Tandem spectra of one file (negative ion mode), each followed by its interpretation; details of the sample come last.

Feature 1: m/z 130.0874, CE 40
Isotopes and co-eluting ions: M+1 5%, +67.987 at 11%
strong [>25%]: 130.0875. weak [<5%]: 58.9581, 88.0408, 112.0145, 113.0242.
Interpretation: Ion formula C6H12NO2-; adduct and structure open. RT = 556 s

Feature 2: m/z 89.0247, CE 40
strong [>25%]: 89.0247 [C3H5O3- precursor]. medium [5-25%]: 59.0136 [C2H3O2- (loss of CH2O)]. weak [<5%]: 64.0235, 70.9718, 71.0142 [C3H3O2- (loss of H2O)].
Interpretation: C3H5O3-; most likely C3H6O3 as [M-H]-. No structure assigned. RT = 566 s.
Candidates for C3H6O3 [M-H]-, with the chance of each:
Dihydroxyacetone, O=C(CO)CO 34%
3-hydroxypropionic acid, O=C(O)CCO 10%
2-(hydroxymethyl)oxiran-2-ol, OCC1(O)CO1 6%
cyclopropane-1,1,2-triol, OC1CC1(O)O 5%
not listed 45%

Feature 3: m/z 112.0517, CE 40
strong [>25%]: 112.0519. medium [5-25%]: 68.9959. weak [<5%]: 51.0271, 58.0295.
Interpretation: C4H6N3O-; most likely C4H7N3O as [M-H]-. No structure assigned. RT = 567 s

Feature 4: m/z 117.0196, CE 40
strong [>25%]: 59.0137 [C2H3O2- (loss of C2H2O2)]. medium [5-25%]: 73.0297 [C3H5O2- (loss of CO2)], 111.9682.
Interpretation: C4H5O4-; most likely C4H6O4 as [M-H]-. No structure assigned. The spectrum may be mixed. RT = 570 s.
Candidates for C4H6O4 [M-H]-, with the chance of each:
3-hydroxyoxetane-3-carboxylic acid, O=C(O)C1(O)COC1 12%
4,5-dihydroxyoxolan-2-one, O=C1CC(O)C(O)O1 7%
2-(2-hydroxyoxiran-2-yl)acetic acid, O=C(O)CC1(O)CO1 5%
2-acetyloxyacetic acid, CC(=O)OCC(=O)O 4%
not listed 72%

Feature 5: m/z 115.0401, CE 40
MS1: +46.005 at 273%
strong [>25%]: 71.0504 [C4H7O- (loss of CO2)], 115.0400 [C5H7O3- precursor]. medium [5-25%]: 62.9238, 69.9754, 84.1026, 94.0046, 97.0296 [C5H5O2- (loss of H2O)].
Interpretation: Ion formula C5H7O3-; adduct and structure open. A better scan would help confirm this. RT = 575 s

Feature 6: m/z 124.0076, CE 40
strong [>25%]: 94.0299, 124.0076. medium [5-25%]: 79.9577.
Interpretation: Ion formula probably C2H6NO3S-. A better scan would help confirm this. The spectrum may be mixed. RT = 575 s

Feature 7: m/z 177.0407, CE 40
strong [>25%]: 59.0137 [C2H3O2- (loss of C4H6O4)], 87.0092 [C3H3O3- (loss of C3H6O3)], 94.9807. medium [5-25%]: 175.0978.
Interpretation: [M-H]- of C6H10O6; a weak lead is 2-keto-3-deoxy-d-gluconic acid, O=C(O)C(=O)CC(O)C(O)CO or something close to it. RT = 577 s.
Candidates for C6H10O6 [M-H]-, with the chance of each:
2-keto-3-deoxy-d-gluconic acid, O=C(O)C(=O)CC(O)C(O)CO 34%
2-dehydro-glucopyranose, O=C1C(O)OC(CO)C(O)C1O 10%
Glucosone, O=CC(=O)C(O)C(O)C(O)CO 9%
3-deoxy-threo-hex-2-ulopyranosonic acid, O=C(O)C1(O)CC(O)C(O)CO1 7%
3-keto-galactose, O=C1C(O)C(O)OC(CO)C1O 4%
not listed 36%

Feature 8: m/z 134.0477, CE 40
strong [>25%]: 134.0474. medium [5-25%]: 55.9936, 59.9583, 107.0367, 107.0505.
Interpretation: Ion formula probably C5H4N5-. RT = 580 s

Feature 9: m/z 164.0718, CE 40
strong [>25%]: 72.0094 [C2H2NO2- (loss of C7H8)], 147.0459 [C9H7O2- (loss of NH3)], 164.0724 [C9H10NO2- precursor]. medium [5-25%]: 54.0674.
Interpretation: Likely Phenylalanine, NC(Cc1ccccc1)C(=O)O (C9H11NO2, [M-H]-). RT = 580 s.
Candidates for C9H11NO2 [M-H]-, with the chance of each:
Phenylalanine, NC(Cc1ccccc1)C(=O)O 86%
not listed 14%

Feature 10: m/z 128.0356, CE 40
strong [>25%]: 128.0355 [C5H6NO3- precursor]. medium [5-25%]: 59.0137 [C2H3O2- (loss of C3H3NO)]. weak [<5%]: 60.0170, 68.0205, 82.0302 [C4H4NO- (loss of CH2O2)], 110.0143, 111.8806.
Interpretation: Ion formula probably C5H6NO3-. The spectrum may be mixed. RT = 582 s

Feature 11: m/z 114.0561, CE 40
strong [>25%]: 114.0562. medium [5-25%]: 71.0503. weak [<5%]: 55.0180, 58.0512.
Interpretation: C5H8NO2-; most likely C5H9NO2 as [M-H]-. No structure assigned. RT = 585 s

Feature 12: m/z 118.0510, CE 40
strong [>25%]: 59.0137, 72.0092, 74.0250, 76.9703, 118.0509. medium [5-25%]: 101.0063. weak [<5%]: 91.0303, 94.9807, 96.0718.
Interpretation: Neutral losses: C2H6O to 72.0092. Ranked ion formulas (unconfirmed): C4H8NO3-, score 0.70. If right, neutral C4H9NO3, [M-H]-. Assuming C4H8NO3-: fragment formulas: 74.0250 C2H4NO2-, 72.0092 C2H2NO2-, 59.0137 C2H3O2-. RT = 588 s

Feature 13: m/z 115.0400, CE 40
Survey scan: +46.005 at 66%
strong [>25%]: 71.0504 [C4H7O- (loss of CO2)], 97.0298 [C5H5O2- (loss of H2O)], 115.0403 [C5H7O3- precursor].
Interpretation: Ion formula probably C5H7O3-. RT = 592 s

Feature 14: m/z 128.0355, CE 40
strong [>25%]: 128.0355 [C5H6NO3- precursor]. medium [5-25%]: 59.0139 [C2H3O2- (loss of C3H3NO)]. weak [<5%]: 60.0171, 82.0297 [C4H4NO- (loss of CH2O2)].
Interpretation: Ion formula probably C5H6NO3-. The spectrum may be mixed. RT = 593 s

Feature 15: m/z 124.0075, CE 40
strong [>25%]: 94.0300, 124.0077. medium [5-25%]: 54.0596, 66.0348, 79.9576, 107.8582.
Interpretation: Ion formula C2H6NO3S-; adduct and structure open. RT = 598 s

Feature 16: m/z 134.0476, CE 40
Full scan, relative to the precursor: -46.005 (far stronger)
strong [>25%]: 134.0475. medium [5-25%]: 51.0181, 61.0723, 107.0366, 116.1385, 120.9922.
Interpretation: Ion formula probably C5H4N5-. RT = 598 s

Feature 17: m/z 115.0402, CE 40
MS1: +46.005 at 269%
strong [>25%]: 71.0504 [C4H7O- (loss of CO2)], 115.0403 [C5H7O3- precursor]. medium [5-25%]: 60.0652.
Interpretation: Ion formula C5H7O3-; adduct and structure open. A better scan would help confirm this. RT = 603 s

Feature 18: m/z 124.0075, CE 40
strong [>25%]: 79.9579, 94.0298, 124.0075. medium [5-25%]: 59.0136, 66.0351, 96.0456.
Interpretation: Ion formula C2H6NO3S-; adduct and structure open. RT = 610 s

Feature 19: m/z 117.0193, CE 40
strong [>25%]: 59.0137 [C2H3O2- (loss of C2H2O2)]. medium [5-25%]: 67.9301, 73.0297 [C3H5O2- (loss of CO2)], 74.0248, 77.0227.
Interpretation: C4H5O4-; most likely C4H6O4 as [M-H]-. No structure assigned. The spectrum may be mixed. RT = 610 s

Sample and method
Organism or sample type: Mus musculus
Instrument: Thermo Q Exactive Plus Orbitrap
Preparation in this study: BMDMs extracted with cold 80:20 methanol/water; HILIC XBridge Amide column, pH 9 ammonium acetate/hydroxide and acetonitrile gradient; Q Exactive, positive/negative polarity switching, data-dependent MS2.
Genotype: ApoE knockout
Material: bone marrow-derived macrophages
Treatment: untreated
Run details: chromatography: HILIC; XBridge Amide (100 x 4.6mm, 3.5um)
Title: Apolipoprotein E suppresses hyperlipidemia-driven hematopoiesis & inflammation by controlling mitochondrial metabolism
